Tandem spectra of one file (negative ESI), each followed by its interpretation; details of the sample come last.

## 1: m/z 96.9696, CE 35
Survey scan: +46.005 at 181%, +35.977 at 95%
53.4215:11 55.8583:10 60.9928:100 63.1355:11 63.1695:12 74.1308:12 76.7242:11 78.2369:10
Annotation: Tentative composition CH2ClO3-. A better scan would help confirm this. RT = 21.8 min.
Possible structures (probability): Carbonic acid, O=C(O)O as [M+Cl]- 0.20; chloromethanetriol, OC(O)(O)Cl as [M-H]- 0.05; none of these 0.75
Peak formulas, by exact mass: 60.9928 CHO3-

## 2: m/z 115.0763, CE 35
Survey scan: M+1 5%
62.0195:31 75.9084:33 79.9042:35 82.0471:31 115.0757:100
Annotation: Tentative composition C6H11O2-. A better scan would help confirm this. Much of the strong signal is not assigned to this ion. RT = 21.8 min

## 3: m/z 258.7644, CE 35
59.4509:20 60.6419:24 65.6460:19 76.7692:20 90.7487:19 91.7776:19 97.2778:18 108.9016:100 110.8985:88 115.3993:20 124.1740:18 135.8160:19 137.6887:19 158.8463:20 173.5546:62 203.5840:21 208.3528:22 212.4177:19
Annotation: Likely inorganic or metal-containing ion. A better scan would help confirm this. RT = 21.8 min

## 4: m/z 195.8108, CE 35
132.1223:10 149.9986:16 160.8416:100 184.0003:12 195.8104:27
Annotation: Likely inorganic or metal-containing ion. A better scan would help confirm this. RT = 21.8 min

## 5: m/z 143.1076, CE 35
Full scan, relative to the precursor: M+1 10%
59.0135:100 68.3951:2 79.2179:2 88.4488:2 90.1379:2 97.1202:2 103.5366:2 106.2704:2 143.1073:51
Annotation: Likely formula C8H16O2 ([M-H]-, ion C8H15O2-). A better scan would help confirm this. RT = 21.8 min.
Possible structures for C8H16O2 [M-H]- (probability): Hexyl acetate, CCCCCCOC(C)=O 0.22; none of these 0.78
Peak formulas, by exact mass: 143.1073 C8H15O2- (precursor); 59.0135 C2H3O2-

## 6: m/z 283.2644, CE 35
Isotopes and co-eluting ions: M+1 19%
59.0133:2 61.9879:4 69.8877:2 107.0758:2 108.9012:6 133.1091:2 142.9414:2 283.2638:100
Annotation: Tentative composition C18H35O2-. RT = 21.8 min

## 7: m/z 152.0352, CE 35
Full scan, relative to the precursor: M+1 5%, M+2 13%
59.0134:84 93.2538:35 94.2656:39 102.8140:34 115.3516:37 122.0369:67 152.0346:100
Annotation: Likely formula C7H7NO3 ([M-H]-, ion C7H6NO3-). RT = 21.8 min

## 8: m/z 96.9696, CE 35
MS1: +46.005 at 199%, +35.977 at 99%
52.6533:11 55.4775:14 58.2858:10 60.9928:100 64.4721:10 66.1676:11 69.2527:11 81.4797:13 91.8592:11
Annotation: Tentative composition CH2ClO3-. A better scan would help confirm this. RT = 21.8 min.
Possible structures (probability): Carbonic acid, O=C(O)O as [M+Cl]- 0.20; chloromethanetriol, OC(O)(O)Cl as [M-H]- 0.05; none of these 0.75
Peak formulas, by exact mass: 60.9928 CHO3-

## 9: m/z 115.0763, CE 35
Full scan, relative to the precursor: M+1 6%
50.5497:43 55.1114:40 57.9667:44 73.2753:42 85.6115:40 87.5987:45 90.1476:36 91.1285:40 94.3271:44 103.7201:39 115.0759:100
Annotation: Tentative composition C6H11O2-. A better scan would help confirm this. Much of the strong signal is not assigned to this ion. RT = 21.8 min

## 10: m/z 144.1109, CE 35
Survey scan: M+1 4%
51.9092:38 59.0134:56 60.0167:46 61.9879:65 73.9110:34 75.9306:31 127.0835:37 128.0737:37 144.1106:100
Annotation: Tentative composition C8H15O2-. What was isolated is the M+1 isotope of that ion. RT = 21.8 min

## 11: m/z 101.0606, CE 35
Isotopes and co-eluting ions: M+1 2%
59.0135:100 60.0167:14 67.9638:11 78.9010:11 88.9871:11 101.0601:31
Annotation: Likely formula C5H10O2 ([M-H]-, ion C5H9O2-). A better scan would help confirm this. RT = 21.8 min.
Peak formulas, by exact mass: 101.0601 C5H9O2- (precursor); 59.0135 C2H3O2-

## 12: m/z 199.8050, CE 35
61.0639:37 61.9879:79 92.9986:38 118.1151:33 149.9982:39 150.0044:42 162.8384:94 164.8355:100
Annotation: Likely inorganic or metal-containing ion. The spectrum may be mixed. RT = 21.9 min

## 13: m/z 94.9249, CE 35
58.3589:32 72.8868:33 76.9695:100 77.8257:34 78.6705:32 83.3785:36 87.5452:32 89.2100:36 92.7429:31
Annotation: Likely inorganic or metal-containing ion. A better scan would help confirm this. RT = 21.9 min

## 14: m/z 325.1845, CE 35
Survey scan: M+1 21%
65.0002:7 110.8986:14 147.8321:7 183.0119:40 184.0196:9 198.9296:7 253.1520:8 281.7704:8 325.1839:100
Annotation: Tentatively Dodecylbenzenesulfonic acid, CCCCCCCCCCCCc1ccc(S(=O)(=O)O)cc1 or a related isomer (C18H30O3S, [M-H]-). RT = 21.9 min

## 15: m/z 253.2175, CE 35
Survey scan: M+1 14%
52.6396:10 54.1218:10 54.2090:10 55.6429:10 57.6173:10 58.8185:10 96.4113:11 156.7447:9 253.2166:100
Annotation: Tentative composition C16H29O2-. A better scan would help confirm this. RT = 21.9 min

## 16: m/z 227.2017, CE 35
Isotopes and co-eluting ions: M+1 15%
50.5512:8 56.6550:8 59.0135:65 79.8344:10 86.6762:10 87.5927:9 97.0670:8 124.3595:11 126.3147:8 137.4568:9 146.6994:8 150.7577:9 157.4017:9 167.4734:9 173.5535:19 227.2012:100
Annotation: The ion is C14H27O2-. A better scan would help confirm this. RT = 21.9 min

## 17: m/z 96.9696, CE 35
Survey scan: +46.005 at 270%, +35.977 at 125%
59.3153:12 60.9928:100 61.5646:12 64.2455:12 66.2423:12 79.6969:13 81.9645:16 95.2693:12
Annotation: Tentative composition CH2ClO3-. A better scan would help confirm this. RT = 21.9 min.
Possible structures (probability): Carbonic acid, O=C(O)O as [M+Cl]- 0.20; chloromethanetriol, OC(O)(O)Cl as [M-H]- 0.06; none of these 0.74
Peak formulas, by exact mass: 60.9928 CHO3-

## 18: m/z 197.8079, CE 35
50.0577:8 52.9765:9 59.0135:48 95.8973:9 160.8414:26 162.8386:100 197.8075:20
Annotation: Likely inorganic or metal-containing ion. RT = 21.9 min

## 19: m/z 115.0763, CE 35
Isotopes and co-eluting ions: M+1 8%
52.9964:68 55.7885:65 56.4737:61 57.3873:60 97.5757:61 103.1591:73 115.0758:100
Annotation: Tentative composition C6H11O2-. A better scan would help confirm this. Much of the strong signal is not assigned to this ion. RT = 21.9 min

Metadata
Organism or sample type: Vibrio cholerae
Acquired on: Thermo Fusion Orbitrap
Study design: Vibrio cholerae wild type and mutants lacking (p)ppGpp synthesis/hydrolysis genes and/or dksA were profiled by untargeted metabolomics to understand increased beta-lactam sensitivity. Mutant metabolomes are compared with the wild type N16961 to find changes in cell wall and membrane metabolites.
Method: hilic neg
Material: bacterial cells
Strain: N16961 background
Run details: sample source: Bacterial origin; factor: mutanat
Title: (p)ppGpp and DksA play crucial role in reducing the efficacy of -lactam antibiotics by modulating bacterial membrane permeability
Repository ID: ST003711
